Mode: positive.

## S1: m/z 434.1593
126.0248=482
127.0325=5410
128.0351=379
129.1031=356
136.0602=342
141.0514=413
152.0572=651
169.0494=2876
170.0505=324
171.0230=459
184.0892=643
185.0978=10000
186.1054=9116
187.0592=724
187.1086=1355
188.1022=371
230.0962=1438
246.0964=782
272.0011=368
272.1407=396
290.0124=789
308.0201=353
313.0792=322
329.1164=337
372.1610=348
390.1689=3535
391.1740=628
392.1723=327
Precursor loses CO2 to 390.1689. Tentative formulas, best first: C17H28N3O8S+ (85% of fragment height). RT 50 s.

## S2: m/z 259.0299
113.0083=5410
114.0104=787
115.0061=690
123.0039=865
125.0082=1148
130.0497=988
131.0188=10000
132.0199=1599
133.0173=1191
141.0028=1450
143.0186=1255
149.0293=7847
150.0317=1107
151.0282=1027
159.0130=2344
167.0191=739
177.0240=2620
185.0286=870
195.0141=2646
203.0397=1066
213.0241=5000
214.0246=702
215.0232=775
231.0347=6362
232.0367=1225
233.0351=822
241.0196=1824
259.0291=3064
Precursor loses H2O to 241.0196, CO to 231.0347, CH2O2 to 213.0241, CH2O2 + H2O to 195.0141. RT 54 s.

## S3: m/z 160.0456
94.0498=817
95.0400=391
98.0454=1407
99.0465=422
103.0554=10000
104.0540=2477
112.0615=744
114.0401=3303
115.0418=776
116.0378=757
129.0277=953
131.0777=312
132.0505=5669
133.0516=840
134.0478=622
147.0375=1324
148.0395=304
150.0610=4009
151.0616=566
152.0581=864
Precursor loses CO to 132.0505, CH2O2 to 114.0401. RT 59 s.

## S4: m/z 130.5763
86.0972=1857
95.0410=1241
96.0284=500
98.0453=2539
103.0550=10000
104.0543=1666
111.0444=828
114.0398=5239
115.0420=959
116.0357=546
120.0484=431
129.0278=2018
No confident match or formula. RT 59 s.

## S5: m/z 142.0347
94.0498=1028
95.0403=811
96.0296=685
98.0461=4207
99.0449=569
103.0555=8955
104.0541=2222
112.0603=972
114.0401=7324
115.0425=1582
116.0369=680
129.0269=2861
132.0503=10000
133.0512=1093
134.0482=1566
Precursor loses CO to 114.0401, CO2 to 98.0461. RT 62 s.

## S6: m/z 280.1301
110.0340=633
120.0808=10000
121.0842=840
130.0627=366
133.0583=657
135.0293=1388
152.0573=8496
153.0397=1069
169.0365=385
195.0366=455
Tentatively Phe-Asn, NC(=O)CC(NC(=O)C(N)Cc1ccccc1)C(=O)O or a related isomer (C13H17N3O4, [M+H]+). (p = 0.70). RT 73 s.
Ranked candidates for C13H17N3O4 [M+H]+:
  70% Phe-Asn, NC(=O)CC(NC(=O)C(N)Cc1ccccc1)C(=O)O
  30% not listed

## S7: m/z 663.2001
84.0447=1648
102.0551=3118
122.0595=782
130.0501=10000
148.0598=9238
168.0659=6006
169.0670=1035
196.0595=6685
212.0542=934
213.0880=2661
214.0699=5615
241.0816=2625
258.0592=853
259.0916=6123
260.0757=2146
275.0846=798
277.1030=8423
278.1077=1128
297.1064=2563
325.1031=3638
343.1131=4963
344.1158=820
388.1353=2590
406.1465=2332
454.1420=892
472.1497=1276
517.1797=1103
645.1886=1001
Precursor loses H2O to 645.1886. Low-mass fragments fit 168.0659 C8H10NO3+, 130.0501 C5H8NO3+, 102.0551 C4H8NO2+. RT 130 s.

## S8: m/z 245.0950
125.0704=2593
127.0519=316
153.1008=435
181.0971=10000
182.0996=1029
Tentatively Cyclo(L-Pro-OMet), C[S+]([O-])CCC1NC(=O)C2CCCN2C1=O or a related isomer (C10H16N2O3S, [M+H]+). Class: Carboxylic acids and derivatives. (p = 0.63). RT 135 s.
Ranked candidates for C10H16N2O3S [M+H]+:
  63% Cyclo(L-Pro-OMet), C[S+]([O-])CCC1NC(=O)C2CCCN2C1=O
  37% not listed

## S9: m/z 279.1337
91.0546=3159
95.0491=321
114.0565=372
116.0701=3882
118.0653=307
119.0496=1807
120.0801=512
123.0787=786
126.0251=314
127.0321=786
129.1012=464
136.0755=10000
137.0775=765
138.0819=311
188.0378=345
Tentatively tyrosyl-proline, NC(Cc1ccc(O)cc1)C(=O)N1CCCC1C(=O)O or a related isomer (C14H18N2O4, [M+H]+). Class: Carboxylic acids and derivatives. (p = 0.60). RT 178 s.
Ranked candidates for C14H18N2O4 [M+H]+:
  60% tyrosyl-proline, NC(Cc1ccc(O)cc1)C(=O)N1CCCC1C(=O)O
  40% not listed

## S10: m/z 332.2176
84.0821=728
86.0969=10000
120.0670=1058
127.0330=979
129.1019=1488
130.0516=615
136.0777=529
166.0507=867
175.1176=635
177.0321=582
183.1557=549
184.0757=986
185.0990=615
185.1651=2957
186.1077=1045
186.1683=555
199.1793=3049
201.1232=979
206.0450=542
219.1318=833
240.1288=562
Best ion formula, uncertain: C15H30N3O5+. (p = 0.75). RT 186 s.
Ranked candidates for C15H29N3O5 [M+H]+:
  10% Ile-Leu-Ser, CCC(C)C(N)C(=O)NC(CC(C)C)C(=O)NC(CO)C(=O)O
  9% Ile-Ile-Ser, CCC(C)C(N)C(=O)NC(C(=O)NC(CO)C(=O)O)C(C)CC
  8% Leu-Ile-Ser, CCC(C)C(NC(=O)C(N)CC(C)C)C(=O)NC(CO)C(=O)O
  8% Leu-Leu-Ser, CC(C)CC(N)C(=O)NC(CC(C)C)C(=O)NC(CO)C(=O)O
  6% Leu-Ser-Leu, CC(C)CC(N)C(=O)NC(CO)C(=O)NC(CC(C)C)C(=O)O
  59% not listed

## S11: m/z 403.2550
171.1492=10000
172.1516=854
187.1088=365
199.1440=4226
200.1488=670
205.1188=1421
Tentative formulas, best first: C18H35N4O6+ (67% of fragment height). RT 190 s.

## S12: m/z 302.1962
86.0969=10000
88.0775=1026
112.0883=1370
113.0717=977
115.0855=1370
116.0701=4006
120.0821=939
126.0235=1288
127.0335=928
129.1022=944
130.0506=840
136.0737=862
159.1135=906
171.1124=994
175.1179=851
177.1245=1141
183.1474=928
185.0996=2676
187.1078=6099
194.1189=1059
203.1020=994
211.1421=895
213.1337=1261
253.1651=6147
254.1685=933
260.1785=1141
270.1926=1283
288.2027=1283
Best ion formula, uncertain: C15H28NO5+. The call may need more than this one scan. RT 191 s.

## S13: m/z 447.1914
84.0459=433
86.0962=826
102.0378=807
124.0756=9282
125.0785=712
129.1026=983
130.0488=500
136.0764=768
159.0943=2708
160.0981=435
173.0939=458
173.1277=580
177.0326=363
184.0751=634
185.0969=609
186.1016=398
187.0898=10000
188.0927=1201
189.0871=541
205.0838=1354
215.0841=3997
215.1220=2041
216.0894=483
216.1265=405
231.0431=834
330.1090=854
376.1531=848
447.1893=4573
Best ion formula, uncertain: C18H31N4O7S+. Another ion of the same compound would help confirm this. (p = 0.50). RT 199 s.

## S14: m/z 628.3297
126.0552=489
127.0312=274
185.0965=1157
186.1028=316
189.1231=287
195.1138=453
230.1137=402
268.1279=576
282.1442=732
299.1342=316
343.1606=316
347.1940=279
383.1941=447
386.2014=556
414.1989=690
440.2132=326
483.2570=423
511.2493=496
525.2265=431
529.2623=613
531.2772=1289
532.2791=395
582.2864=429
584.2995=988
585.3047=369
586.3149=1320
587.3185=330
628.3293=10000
Precursor loses C2H6O to 582.2864. Low-mass fragments fit 126.0552 C6H8NO2+. RT 200 s.

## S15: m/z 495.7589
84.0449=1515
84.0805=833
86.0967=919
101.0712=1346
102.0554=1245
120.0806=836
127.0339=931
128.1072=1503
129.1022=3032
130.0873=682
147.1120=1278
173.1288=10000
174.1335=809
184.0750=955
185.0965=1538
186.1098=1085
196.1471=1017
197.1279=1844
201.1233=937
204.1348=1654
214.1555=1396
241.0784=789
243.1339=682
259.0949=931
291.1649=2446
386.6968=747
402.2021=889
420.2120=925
Low-mass fragments fit 173.1288 C8H17N2O2+, 129.1022 C6H13N2O+, 84.0449 C4H6NO+. RT 201 s.

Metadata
Sample origin: Halymenia
Mass spectrometer: maXis
Preparation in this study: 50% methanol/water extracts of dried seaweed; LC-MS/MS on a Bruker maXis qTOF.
Run details: material: seaweed thallus; extract: 50% methanol/water
Project: Macroalgae samples from Kona, HI
MassIVE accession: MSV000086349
